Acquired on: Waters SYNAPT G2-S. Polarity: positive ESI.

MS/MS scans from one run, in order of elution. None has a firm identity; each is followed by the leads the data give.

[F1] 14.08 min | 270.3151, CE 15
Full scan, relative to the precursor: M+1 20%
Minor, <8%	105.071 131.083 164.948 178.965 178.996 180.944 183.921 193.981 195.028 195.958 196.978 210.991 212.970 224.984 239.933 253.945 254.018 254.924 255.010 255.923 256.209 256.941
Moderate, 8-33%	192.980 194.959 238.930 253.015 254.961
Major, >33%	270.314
Tentative composition C18H40N+.

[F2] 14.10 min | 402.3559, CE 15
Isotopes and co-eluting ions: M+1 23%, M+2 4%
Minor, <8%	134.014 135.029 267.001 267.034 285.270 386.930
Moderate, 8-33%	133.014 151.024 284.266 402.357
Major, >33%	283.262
Tentative formulas, best first: C23H48NO4+, score 0.30.

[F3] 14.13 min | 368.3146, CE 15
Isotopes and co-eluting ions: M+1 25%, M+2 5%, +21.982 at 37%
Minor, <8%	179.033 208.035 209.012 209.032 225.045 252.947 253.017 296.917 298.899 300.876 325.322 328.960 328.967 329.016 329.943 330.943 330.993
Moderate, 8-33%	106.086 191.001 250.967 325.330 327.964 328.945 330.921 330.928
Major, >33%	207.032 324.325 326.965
Peaks explained: 324.325 C21H42NO+, 106.086 C4H12NO2+. Tentative composition C22H42NO3+. Some main peaks are unassigned, so the spectrum may be mixed.

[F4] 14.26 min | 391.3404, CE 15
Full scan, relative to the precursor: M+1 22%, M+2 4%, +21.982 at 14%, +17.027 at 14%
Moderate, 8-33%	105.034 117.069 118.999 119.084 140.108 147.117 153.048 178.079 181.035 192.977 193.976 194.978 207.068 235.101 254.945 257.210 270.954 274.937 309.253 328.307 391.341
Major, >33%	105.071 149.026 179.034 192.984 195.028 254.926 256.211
No confident match or formula.

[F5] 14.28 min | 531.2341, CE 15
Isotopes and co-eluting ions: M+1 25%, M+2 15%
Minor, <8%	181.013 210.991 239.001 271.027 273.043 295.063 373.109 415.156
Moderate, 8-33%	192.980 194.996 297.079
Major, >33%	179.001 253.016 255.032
Tentative formulas, best first: C27H40NaO7S+, score 0.09.

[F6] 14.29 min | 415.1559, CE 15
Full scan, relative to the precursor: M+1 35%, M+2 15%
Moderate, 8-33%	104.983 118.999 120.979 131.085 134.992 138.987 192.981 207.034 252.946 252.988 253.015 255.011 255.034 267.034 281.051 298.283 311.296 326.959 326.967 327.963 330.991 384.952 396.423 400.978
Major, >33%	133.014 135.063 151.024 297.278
Unassigned.

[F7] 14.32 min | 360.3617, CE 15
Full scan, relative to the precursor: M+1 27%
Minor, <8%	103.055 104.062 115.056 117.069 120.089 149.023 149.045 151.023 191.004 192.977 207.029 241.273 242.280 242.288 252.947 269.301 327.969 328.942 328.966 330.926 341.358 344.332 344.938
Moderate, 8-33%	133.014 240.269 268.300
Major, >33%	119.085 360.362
Tentatively Cetalkonium, CCCCCCCCCCCCCCCC[N+](C)(C)Cc1ccccc1 or a related isomer (C25H46N, [M]+). A better scan would help confirm this. Confidence 0.56.
Candidates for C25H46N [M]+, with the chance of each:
  Cetalkonium, CCCCCCCCCCCCCCCC[N+](C)(C)Cc1ccccc1 (0.23)
  something else (0.77)

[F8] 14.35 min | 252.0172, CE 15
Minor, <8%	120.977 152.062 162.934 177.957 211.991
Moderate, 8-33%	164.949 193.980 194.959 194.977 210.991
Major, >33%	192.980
Reads as inorganic or metal-containing ion. Confidence 0.80.
